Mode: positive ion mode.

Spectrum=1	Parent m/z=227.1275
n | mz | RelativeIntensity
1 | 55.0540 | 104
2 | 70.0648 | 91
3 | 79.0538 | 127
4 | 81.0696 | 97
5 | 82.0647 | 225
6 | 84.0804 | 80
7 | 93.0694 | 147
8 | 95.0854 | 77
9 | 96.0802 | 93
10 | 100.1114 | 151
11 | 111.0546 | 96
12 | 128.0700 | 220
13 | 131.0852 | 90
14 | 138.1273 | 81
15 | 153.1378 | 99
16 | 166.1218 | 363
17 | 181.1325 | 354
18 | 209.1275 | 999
Tentative composition C12H19O4+. A better scan would help confirm this. Much of the strong signal is not assigned to this ion. The spectrum may be mixed. tR 2.4 min. Collision energy 35.

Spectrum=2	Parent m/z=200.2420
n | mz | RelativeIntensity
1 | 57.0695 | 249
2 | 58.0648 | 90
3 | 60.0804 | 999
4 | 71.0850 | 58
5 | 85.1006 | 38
No confident match or formula. The spectrum may be mixed. tR 2.4 min. Collision energy 35.

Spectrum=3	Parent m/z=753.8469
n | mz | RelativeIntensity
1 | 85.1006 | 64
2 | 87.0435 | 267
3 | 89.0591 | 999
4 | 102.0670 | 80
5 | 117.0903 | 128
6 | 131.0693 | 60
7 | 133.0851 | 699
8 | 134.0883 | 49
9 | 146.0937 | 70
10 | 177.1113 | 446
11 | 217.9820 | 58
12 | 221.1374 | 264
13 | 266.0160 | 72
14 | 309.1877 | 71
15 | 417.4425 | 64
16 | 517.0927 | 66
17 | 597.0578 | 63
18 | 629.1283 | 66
Unknown. The spectrum may be mixed. tR 2.4 min. Collision energy 35.

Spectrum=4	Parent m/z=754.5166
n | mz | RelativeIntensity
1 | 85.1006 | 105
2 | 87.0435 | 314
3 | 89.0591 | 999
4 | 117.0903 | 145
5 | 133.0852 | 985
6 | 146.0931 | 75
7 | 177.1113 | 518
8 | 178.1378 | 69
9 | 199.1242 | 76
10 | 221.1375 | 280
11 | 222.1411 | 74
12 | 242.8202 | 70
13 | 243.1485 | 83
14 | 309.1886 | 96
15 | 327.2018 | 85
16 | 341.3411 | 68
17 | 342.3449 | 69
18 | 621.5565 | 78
Unknown. tR 2.4 min. Collision energy 35.

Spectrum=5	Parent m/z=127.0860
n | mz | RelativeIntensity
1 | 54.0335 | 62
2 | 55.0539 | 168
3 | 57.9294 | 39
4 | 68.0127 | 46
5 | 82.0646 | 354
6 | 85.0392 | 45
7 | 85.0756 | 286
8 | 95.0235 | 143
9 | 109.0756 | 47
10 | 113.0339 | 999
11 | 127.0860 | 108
C6H11N2O+; most likely C6H10N2O as [M+H]+. No structure assigned. Much of the strong signal is not assigned to this ion. tR 2.4 min. Collision energy 35.

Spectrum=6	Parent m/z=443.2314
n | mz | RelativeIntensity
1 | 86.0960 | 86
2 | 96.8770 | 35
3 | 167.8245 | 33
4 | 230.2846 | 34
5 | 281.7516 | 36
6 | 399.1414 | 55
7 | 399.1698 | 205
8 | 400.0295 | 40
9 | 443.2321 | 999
The ion is C28H31N2O3+. tR 2.4 min. Collision energy 35.

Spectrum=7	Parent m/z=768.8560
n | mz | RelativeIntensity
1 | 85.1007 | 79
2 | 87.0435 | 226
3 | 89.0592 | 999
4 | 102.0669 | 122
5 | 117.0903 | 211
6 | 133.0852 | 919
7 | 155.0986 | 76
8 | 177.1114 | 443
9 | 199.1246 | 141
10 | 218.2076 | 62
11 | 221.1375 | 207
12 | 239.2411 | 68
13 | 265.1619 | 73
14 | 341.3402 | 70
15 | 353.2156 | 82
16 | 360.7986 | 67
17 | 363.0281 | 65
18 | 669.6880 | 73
Unknown. The spectrum may be mixed. tR 2.4 min. Collision energy 35.

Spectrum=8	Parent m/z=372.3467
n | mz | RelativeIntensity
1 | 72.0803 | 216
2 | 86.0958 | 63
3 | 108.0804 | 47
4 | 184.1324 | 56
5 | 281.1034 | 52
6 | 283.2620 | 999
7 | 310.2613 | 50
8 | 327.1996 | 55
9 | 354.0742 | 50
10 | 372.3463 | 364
Assigned ions: 283.2620 C18H35O2+, 184.1324 C10H18NO2+, 108.0804 C7H10N+, 86.0958 C5H12N+, 72.0803 C4H10N+. [M]+ of C22H46NO3; probably 2-hexadecanoyloxyethyl-(2-hydroxyethyl)-dimethylazanium, CCCCCCCCCCCCCCCC(=O)OCC[N+](C)(C)CCO or a near isomer. tR 2.4 min. Collision energy 35.
Candidates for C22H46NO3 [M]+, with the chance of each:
- 76% 2-hexadecanoyloxyethyl-(2-hydroxyethyl)-dimethylazanium, CCCCCCCCCCCCCCCC(=O)OCC[N+](C)(C)CCO
- 24% something else

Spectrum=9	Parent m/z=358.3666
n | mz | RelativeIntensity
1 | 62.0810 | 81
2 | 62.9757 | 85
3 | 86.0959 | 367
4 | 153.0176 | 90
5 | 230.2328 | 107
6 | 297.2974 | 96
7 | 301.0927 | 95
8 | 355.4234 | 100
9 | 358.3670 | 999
C22H48NO2+; most likely C22H47NO2 as [M+H]+. No structure assigned. tR 2.5 min. Collision energy 35.

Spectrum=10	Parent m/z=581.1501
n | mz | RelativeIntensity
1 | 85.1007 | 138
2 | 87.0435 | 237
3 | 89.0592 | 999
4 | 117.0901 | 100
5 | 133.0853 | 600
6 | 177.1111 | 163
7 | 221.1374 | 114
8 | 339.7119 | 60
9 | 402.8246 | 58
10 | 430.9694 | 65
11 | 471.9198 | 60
Candidate ion formulas, none certain: C30H26N2NaO9+, score 0.16. The spectrum may be mixed. tR 2.5 min. Collision energy 35.

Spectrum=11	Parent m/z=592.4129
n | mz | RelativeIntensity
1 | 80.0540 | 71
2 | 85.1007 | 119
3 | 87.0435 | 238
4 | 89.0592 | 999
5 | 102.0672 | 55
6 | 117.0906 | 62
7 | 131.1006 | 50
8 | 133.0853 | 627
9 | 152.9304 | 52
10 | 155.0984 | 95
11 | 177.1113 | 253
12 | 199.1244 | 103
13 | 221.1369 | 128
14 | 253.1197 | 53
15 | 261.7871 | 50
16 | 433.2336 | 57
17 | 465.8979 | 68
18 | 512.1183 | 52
No annotation. The spectrum may be mixed. tR 2.5 min. Collision energy 35.

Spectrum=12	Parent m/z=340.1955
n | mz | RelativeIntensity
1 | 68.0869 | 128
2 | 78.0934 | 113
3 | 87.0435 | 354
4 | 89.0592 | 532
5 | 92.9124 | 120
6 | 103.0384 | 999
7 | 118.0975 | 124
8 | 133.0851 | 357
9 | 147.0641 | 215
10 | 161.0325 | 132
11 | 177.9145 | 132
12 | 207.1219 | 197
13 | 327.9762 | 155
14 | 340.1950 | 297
[M+NH4]+ of C14H26O8; best candidate, uncertain: 1,4,7,10,13,16,19-heptaoxacyclohenicosan-2-one, O=C1COCCOCCOCCOCCOCCOCCO1. tR 2.5 min. Collision energy 35.
Candidates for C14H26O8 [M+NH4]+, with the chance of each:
- 59% 1,4,7,10,13,16,19-heptaoxacyclohenicosan-2-one, O=C1COCCOCCOCCOCCOCCOCCO1
- 41% something else

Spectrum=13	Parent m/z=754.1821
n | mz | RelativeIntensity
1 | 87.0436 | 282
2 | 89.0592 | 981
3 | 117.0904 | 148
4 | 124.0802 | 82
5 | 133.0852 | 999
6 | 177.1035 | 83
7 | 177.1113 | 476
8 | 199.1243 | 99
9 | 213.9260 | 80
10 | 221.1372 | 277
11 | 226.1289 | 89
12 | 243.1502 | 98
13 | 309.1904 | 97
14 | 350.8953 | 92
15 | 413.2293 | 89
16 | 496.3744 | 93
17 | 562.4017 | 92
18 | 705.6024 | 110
Unassigned. The spectrum may be mixed. tR 2.5 min. Collision energy 35.

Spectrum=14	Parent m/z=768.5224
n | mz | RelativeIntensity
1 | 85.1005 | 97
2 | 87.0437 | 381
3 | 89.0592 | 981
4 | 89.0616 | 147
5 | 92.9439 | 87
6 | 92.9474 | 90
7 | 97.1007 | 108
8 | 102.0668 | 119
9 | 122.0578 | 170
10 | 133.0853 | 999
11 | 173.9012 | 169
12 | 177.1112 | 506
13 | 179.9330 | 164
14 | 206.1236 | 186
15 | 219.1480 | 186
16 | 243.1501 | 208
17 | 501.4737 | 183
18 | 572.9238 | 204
Not annotated. The spectrum may be mixed. tR 2.5 min. Collision energy 35.

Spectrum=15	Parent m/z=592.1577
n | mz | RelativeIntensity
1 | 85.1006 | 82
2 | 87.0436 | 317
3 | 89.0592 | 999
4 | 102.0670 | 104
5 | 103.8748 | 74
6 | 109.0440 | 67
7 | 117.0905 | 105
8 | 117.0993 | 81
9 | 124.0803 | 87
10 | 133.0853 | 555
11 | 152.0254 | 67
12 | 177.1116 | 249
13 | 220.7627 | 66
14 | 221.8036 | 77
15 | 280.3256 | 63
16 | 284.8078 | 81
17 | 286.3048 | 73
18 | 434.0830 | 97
Not annotated. The spectrum may be mixed. tR 2.5 min. Collision energy 35.

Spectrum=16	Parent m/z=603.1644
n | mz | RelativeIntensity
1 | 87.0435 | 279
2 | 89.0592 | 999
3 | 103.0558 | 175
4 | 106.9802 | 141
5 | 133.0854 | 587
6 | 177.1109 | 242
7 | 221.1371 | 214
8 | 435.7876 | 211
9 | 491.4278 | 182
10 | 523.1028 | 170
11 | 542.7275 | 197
Candidate ion formulas, none certain: C24H31N2O16+, score 0.25. The spectrum may be mixed. tR 2.5 min. Collision energy 35.

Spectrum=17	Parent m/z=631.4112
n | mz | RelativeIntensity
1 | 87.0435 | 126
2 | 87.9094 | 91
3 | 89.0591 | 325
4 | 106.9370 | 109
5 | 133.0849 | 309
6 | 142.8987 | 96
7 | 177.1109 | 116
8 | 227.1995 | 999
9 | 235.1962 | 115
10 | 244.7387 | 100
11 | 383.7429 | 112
Unassigned. tR 2.5 min. Collision energy 35.

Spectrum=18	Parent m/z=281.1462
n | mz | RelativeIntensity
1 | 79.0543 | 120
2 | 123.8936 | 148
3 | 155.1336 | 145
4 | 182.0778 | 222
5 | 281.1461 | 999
Peaks explained: 182.0778 C7H13NNaO3+, 79.0543 C6H7+. Tentative composition C12H22N2NaO4+. tR 2.5 min. Collision energy 35.

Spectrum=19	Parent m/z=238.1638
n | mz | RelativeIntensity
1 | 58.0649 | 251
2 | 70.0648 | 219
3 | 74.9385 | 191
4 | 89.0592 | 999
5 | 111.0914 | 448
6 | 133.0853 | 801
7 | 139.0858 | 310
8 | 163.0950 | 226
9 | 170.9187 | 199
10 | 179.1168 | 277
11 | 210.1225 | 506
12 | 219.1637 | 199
The ion is C10H24NO5+. Class: Organooxygen compounds. A better scan would help confirm this. tR 2.6 min. Collision energy 35.

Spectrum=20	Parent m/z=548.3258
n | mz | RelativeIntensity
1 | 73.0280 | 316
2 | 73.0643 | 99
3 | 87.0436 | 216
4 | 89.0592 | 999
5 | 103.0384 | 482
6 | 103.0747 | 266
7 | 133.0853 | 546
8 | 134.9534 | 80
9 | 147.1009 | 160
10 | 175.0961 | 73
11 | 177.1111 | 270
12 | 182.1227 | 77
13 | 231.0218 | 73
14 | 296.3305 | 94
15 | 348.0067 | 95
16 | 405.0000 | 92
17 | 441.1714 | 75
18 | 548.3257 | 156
Main product ions: 133.0853 C6H13O3+, 89.0592 C4H9O2+. C23H50NO13+; most likely C23H46O13 as [M+NH4]+. No structure assigned. The spectrum may be mixed. tR 2.6 min. Collision energy 35.
Candidates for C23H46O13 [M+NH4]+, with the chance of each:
- 24% O=C(O)CCOCCOCCOCCOCCOCCOCCOCCOCCOCCOCCO
- 19% COC(=O)COCCOCCOCCOCCOCCOCCOCCOCCOCCOCCO
- 57% something else

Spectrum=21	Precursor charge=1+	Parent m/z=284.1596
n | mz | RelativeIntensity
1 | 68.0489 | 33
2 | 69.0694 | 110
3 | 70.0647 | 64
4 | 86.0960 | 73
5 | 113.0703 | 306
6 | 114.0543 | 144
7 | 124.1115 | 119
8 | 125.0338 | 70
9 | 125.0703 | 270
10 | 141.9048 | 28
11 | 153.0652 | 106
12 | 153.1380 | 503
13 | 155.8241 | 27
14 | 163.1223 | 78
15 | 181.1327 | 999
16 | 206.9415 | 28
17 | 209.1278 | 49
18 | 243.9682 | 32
Tentative composition C13H22N3O4+. This ion alone may not settle the call. tR 2.6 min. Collision energy 35.

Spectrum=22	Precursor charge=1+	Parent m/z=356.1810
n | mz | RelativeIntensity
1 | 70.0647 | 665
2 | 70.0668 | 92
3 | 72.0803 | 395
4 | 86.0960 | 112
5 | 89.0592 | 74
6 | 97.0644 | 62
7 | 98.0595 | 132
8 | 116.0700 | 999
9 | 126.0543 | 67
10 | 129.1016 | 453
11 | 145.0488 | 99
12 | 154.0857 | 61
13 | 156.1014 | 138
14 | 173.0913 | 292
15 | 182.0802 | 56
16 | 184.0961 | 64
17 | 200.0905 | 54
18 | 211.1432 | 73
Fragments: 173.0913 C7H13N2O3+, 156.1014 C8H14NO2+, 129.1016 C6H13N2O+, 116.0700 C5H10NO2+, 72.0803 C4H10N+, 70.0647 C4H8N+. Tentative composition C16H26N3O6+. tR 2.6 min. Collision energy 35.

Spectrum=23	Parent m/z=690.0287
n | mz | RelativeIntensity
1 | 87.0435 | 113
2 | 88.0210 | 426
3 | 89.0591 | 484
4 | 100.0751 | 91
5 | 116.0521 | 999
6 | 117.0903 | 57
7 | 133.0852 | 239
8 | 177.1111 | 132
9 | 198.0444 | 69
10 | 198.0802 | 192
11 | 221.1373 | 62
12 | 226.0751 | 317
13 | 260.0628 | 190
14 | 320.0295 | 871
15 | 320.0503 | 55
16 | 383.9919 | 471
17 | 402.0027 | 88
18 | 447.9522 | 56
Unknown. The spectrum may be mixed. tR 2.6 min. Collision energy 35.

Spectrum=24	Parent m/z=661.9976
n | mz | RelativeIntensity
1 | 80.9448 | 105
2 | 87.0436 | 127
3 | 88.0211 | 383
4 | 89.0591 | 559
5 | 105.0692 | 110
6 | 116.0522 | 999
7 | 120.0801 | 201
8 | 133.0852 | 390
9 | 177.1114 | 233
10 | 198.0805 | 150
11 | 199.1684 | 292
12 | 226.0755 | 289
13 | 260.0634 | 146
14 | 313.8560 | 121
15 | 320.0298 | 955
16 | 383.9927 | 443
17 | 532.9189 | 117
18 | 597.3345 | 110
Not annotated. tR 2.6 min. Collision energy 35.

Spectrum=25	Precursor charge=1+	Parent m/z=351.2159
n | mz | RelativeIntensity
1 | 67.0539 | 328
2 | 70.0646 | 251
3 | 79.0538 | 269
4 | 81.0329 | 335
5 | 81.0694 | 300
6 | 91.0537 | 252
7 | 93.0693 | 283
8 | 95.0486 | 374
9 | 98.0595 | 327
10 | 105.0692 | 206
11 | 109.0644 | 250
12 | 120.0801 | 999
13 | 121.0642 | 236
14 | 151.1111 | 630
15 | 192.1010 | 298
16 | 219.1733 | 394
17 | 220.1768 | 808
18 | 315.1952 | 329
Precursor loses 2 H2O to 315.1952, C5H8O4 to 219.1733. tR 2.6 min. Collision energy 35.

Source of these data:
Species: Homo sapiens
MS platform: Obitrap ID-X Tribrid
Clinical group: deceased body donor
Decomposition stage: Fresh
Method: HILIC, positive ESI, metabolomics
Time: 2-10 days (fresh, pre-placement)
Material: tibial bone
Project: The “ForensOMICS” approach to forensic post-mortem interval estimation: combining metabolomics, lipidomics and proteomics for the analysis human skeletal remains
